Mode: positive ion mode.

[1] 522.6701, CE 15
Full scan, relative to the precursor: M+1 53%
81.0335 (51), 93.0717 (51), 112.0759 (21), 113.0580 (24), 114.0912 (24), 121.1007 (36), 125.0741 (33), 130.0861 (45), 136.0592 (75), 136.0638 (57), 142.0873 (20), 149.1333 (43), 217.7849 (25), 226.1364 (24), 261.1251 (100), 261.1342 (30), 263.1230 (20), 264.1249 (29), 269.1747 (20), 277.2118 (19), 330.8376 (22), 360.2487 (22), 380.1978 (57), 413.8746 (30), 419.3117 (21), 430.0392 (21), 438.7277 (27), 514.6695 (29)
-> No annotation. RT 9.8 min.

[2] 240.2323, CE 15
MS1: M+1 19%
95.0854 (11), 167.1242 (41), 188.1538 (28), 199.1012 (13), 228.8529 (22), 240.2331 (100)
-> The ion is C15H30NO+. May be an in-source fragment. RT 9.8 min.

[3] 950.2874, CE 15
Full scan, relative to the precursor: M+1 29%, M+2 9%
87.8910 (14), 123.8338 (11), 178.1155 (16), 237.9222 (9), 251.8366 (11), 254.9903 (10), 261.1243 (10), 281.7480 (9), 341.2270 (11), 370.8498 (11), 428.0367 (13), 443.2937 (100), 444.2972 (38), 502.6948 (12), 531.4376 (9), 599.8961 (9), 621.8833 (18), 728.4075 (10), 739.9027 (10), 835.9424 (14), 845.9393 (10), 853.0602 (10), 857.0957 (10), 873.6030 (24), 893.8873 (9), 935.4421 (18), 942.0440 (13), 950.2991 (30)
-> C33H59N7O17P3S+; most likely C33H58N7O17P3S as [M+H]+. No structure assigned. Estimated probability 0.74. RT 9.9 min.
Annotated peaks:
  599.8961 C8H9N7O17P3S+
Possible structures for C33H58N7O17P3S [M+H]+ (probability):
  dodecanoyl-CoA, CCCCCCCCCCCC(=O)SCCNC(=O)CCNC(=O)C(O)C(C)(C)COP(=O)(O)OP(=O)(O)OCC1OC(n2cnc3c(N)ncnc32)C(O)C1OP(=O)(O)O, p=0.35
  3-methylundecanoyl-CoA, CCCCCCCCC(C)CC(=O)SCCNC(=O)CCNC(=O)C(O)C(C)(C)COP(=O)(O)OP(=O)(O)OCC1OC(n2cnc3c(N)ncnc32)C(O)C1OP(=O)(O)O, p=0.13
  CC(C)CCCCCCCCC(=O)SCCNC(=O)CCNC(=O)C(O)C(C)(C)COP(=O)(O)OP(=O)(O)OCC1OC(n2cnc3c(N)ncnc32)C(O)C1OP(=O)(O)O, p=0.10
  CCC(C)CCCCCCCC(=O)SCCNC(=O)CCNC(=O)C(O)C(C)(C)COP(=O)(O)OP(=O)(O)OCC1OC(n2cnc3c(N)ncnc32)C(O)C1OP(=O)(O)O, p=0.05
  none of these, p=0.37

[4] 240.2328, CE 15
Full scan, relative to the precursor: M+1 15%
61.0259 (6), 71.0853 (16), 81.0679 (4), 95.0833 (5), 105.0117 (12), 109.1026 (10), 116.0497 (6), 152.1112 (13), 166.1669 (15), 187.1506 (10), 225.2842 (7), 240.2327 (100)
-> The ion is C15H30NO+. May be an in-source fragment. RT 10.0 min.

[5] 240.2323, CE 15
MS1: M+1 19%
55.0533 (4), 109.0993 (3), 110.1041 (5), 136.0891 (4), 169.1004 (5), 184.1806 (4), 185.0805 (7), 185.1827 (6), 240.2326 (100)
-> Ion formula probably C15H30NO+. May be an in-source fragment. RT 9.8 min.

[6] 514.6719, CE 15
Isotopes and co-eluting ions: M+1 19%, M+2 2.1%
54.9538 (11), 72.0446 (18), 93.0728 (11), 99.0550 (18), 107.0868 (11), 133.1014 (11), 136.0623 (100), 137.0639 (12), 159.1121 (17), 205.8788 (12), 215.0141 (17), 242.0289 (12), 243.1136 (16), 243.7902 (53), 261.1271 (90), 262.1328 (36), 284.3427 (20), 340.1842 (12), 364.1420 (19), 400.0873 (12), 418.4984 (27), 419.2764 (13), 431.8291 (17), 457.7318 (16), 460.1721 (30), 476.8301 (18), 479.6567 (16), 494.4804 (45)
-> Unassigned. RT 9.7 min.

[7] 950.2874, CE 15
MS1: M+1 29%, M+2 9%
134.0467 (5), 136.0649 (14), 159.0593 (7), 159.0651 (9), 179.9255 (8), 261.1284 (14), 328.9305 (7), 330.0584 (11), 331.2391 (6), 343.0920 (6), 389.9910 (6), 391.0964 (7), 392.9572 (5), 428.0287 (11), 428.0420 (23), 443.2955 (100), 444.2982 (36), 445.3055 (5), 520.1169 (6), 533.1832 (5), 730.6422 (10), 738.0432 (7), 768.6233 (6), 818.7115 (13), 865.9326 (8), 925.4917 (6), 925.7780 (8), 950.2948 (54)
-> C33H59N7O17P3S+; most likely C33H58N7O17P3S as [M+H]+. No structure assigned. Estimated probability 0.74. RT 9.9 min.
Annotated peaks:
  159.0593 C6H11N2OS+
  179.9255 C2NO5P2+
  738.0432 C18H27N7O17P3S+
  950.2948 C33H59N7O17P3S+ precursor
Possible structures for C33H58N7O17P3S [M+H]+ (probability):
  dodecanoyl-CoA, CCCCCCCCCCCC(=O)SCCNC(=O)CCNC(=O)C(O)C(C)(C)COP(=O)(O)OP(=O)(O)OCC1OC(n2cnc3c(N)ncnc32)C(O)C1OP(=O)(O)O, p=0.32
  3-methylundecanoyl-CoA, CCCCCCCCC(C)CC(=O)SCCNC(=O)CCNC(=O)C(O)C(C)(C)COP(=O)(O)OP(=O)(O)OCC1OC(n2cnc3c(N)ncnc32)C(O)C1OP(=O)(O)O, p=0.12
  CC(C)CCCCCCCCC(=O)SCCNC(=O)CCNC(=O)C(O)C(C)(C)COP(=O)(O)OP(=O)(O)OCC1OC(n2cnc3c(N)ncnc32)C(O)C1OP(=O)(O)O, p=0.09
  CCC(C)CCCCCCCC(=O)SCCNC(=O)CCNC(=O)C(O)C(C)(C)COP(=O)(O)OP(=O)(O)OCC1OC(n2cnc3c(N)ncnc32)C(O)C1OP(=O)(O)O, p=0.07
  none of these, p=0.40

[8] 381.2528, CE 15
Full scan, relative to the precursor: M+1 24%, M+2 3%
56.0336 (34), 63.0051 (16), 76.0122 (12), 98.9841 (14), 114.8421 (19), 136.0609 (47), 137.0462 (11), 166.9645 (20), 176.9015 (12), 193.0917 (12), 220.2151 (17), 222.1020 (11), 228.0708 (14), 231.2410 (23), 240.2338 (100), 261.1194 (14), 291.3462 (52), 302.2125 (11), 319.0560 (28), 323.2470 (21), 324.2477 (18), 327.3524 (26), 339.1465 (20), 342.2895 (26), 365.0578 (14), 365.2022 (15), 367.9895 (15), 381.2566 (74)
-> Losses from the precursor: C2H8NO4P to 240.2338. RT 9.8 min.

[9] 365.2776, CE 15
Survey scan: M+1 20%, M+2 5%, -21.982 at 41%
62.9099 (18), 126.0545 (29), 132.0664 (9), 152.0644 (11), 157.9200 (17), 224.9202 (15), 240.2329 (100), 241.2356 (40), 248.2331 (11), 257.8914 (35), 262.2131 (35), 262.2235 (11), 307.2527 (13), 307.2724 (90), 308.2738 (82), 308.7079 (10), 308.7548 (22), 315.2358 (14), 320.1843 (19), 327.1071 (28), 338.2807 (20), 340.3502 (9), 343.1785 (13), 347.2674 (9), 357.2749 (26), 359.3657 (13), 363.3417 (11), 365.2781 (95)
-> Ion formula probably C19H38N2NaO3+. This scan alone may not settle the call. RT 10.0 min.

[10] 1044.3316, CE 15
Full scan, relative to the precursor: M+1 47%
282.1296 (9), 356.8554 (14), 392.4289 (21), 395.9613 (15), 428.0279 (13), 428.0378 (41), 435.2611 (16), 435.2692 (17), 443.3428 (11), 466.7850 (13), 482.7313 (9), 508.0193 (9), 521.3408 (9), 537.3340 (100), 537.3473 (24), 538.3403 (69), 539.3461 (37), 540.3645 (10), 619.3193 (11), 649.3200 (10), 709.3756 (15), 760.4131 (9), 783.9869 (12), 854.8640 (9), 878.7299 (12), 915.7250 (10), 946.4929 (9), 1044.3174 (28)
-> C39H65N7O18P3S+; most likely C39H64N7O18P3S as [M+H]+. No structure assigned. Much of the strong signal is not assigned to this ion. RT 9.8 min.

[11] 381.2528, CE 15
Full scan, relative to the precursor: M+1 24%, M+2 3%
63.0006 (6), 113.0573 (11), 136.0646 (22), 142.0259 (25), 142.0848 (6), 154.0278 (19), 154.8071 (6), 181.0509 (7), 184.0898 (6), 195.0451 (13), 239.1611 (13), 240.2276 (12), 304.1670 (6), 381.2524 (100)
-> The ion is C19H38KN2O3+. Another ion of the same compound would help confirm this. RT 9.8 min.

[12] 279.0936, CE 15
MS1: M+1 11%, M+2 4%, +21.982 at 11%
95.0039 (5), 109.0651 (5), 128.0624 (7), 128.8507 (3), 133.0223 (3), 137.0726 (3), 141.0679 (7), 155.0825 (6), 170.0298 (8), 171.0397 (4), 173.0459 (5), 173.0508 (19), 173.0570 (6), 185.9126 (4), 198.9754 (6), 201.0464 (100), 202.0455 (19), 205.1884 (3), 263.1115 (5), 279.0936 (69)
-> C18H16OP+; most likely C18H15OP as [M+H]+. No structure assigned. This scan alone may not settle the call. Estimated probability 0.93. RT 9.8 min.
Annotated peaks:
  201.0464 C12H10OP+ loss of C6H6
  279.0936 C18H16OP+ precursor
Possible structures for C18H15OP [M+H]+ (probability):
  Triphenylphosphine oxide, O=P(c1ccccc1)(c1ccccc1)c1ccccc1, p=0.10
  none of these, p=0.90

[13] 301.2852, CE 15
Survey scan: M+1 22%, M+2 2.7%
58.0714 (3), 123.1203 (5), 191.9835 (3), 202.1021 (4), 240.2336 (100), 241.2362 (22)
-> Tentatively lauramidopropyl dimethylamine oxide, CCCCCCCCCCCC(=O)NCCC[N+](C)(C)[O-] or a related isomer (C17H36N2O2, [M+H]+). Estimated probability 0.63. RT 9.9 min.
Annotated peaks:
  240.2336 C15H30NO+ loss of C2H7NO
Possible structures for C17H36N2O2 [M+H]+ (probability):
  lauramidopropyl dimethylamine oxide, CCCCCCCCCCCC(=O)NCCC[N+](C)(C)[O-], p=0.63
  none of these, p=0.37

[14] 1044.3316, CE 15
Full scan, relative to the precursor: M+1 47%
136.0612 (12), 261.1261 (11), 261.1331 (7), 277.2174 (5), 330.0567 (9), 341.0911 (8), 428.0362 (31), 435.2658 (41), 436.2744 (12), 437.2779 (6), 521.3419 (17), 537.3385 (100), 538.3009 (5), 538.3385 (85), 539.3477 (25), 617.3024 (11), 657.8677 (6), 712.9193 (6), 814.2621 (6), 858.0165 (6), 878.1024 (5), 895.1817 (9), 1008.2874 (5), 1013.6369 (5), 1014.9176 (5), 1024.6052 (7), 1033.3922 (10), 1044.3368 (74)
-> The ion is C39H65N7O18P3S+. Much of the strong signal is not assigned to this ion. RT 9.8 min.

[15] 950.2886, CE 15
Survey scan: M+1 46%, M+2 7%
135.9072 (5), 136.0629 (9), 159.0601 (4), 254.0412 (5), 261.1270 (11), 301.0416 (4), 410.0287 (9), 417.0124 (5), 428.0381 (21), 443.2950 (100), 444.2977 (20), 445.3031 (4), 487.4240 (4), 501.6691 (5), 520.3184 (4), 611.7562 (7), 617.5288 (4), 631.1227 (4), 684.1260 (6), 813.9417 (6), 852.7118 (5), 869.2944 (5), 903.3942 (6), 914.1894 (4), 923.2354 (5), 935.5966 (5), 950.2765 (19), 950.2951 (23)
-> Tentatively dodecanoyl-CoA, CCCCCCCCCCCC(=O)SCCNC(=O)CCNC(=O)C(O)C(C)(C)COP(=O)(O)OP(=O)(O)OCC1OC(n2cnc3c(N)ncnc32)C(O)C1OP(=O)(O)O or a related isomer (C33H58N7O17P3S, [M+H]+). Class: Fatty Acyls. Estimated probability 0.52. RT 9.7 min.
Possible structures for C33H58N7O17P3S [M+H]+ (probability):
  dodecanoyl-CoA, CCCCCCCCCCCC(=O)SCCNC(=O)CCNC(=O)C(O)C(C)(C)COP(=O)(O)OP(=O)(O)OCC1OC(n2cnc3c(N)ncnc32)C(O)C1OP(=O)(O)O, p=0.21
  CC(C)CCCCCCCCC(=O)SCCNC(=O)CCNC(=O)C(O)C(C)(C)COP(=O)(O)OP(=O)(O)OCC1OC(n2cnc3c(N)ncnc32)C(O)C1OP(=O)(O)O, p=0.04
  CCCCCC(C)CCCCC(=O)SCCNC(=O)CCNC(=O)C(O)C(C)(C)COP(=O)(O)OP(=O)(O)OCC1OC(n2cnc3c(N)ncnc32)C(O)C1OP(=O)(O)O, p=0.03
  none of these, p=0.72

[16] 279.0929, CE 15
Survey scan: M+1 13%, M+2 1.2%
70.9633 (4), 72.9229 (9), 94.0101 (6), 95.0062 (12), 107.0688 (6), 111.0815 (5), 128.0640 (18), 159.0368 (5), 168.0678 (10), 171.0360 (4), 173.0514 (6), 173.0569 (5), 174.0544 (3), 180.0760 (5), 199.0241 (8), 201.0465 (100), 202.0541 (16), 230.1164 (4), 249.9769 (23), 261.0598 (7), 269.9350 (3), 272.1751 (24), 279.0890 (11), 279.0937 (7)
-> [M+H]+ of C18H15OP, probably Triphenylphosphine oxide, O=P(c1ccccc1)(c1ccccc1)c1ccccc1. Estimated probability 0.87. RT 9.9 min.
Annotated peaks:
  201.0465 C12H10OP+ (piece *P(=O)(c1ccccc1)c1ccccc1)
  279.0890 C18H16OP+ precursor
  279.0937 C18H16OP+ precursor
Possible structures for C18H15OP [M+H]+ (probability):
  Triphenylphosphine oxide, O=P(c1ccccc1)(c1ccccc1)c1ccccc1, p=0.87
  none of these, p=0.13

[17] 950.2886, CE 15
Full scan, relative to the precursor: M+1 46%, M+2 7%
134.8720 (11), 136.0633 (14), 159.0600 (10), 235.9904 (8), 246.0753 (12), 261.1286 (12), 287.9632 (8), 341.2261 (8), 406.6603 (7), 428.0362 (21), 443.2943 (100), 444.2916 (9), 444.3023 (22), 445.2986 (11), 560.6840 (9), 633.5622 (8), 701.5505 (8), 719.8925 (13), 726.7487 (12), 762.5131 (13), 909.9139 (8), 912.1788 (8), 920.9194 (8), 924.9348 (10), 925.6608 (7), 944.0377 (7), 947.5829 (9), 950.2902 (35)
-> C33H59N7O17P3S+; most likely C33H58N7O17P3S as [M+H]+. No structure assigned. Estimated probability 0.74. RT 9.7 min.
Possible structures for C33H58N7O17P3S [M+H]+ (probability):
  dodecanoyl-CoA, CCCCCCCCCCCC(=O)SCCNC(=O)CCNC(=O)C(O)C(C)(C)COP(=O)(O)OP(=O)(O)OCC1OC(n2cnc3c(N)ncnc32)C(O)C1OP(=O)(O)O, p=0.38
  3-methylundecanoyl-CoA, CCCCCCCCC(C)CC(=O)SCCNC(=O)CCNC(=O)C(O)C(C)(C)COP(=O)(O)OP(=O)(O)OCC1OC(n2cnc3c(N)ncnc32)C(O)C1OP(=O)(O)O, p=0.12
  CC(C)CCCCCCCCC(=O)SCCNC(=O)CCNC(=O)C(O)C(C)(C)COP(=O)(O)OP(=O)(O)OCC1OC(n2cnc3c(N)ncnc32)C(O)C1OP(=O)(O)O, p=0.08
  none of these, p=0.42

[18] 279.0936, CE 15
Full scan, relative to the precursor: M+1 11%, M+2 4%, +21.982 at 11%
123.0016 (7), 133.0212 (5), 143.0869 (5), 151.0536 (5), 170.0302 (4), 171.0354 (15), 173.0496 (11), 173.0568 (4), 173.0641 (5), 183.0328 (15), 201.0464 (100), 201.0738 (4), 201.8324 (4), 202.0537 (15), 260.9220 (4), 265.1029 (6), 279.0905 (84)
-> Tentatively Triphenylphosphine oxide, O=P(c1ccccc1)(c1ccccc1)c1ccccc1 (C18H15OP, [M+H]+). Class: Benzene and substituted derivatives. Estimated probability 0.69. RT 9.8 min.
Annotated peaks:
  201.0464 C12H10OP+ loss of C6H6
  279.0905 C18H16OP+ precursor
Possible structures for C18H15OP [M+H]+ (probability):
  Triphenylphosphine oxide, O=P(c1ccccc1)(c1ccccc1)c1ccccc1, p=0.69
  none of these, p=0.31

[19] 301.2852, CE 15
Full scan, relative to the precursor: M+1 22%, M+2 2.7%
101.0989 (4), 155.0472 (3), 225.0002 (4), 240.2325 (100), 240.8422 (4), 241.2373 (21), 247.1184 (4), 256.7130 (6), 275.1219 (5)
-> Tentatively lauramidopropyl dimethylamine oxide, CCCCCCCCCCCC(=O)NCCC[N+](C)(C)[O-] or a related isomer (C17H36N2O2, [M+H]+). Estimated probability 0.62. RT 9.9 min.
Annotated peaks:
  240.2325 C15H30NO+ loss of C2H7NO
Possible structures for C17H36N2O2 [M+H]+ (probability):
  lauramidopropyl dimethylamine oxide, CCCCCCCCCCCC(=O)NCCC[N+](C)(C)[O-], p=0.62
  none of these, p=0.38

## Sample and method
MS platform: Waters SYNAPT G2-S
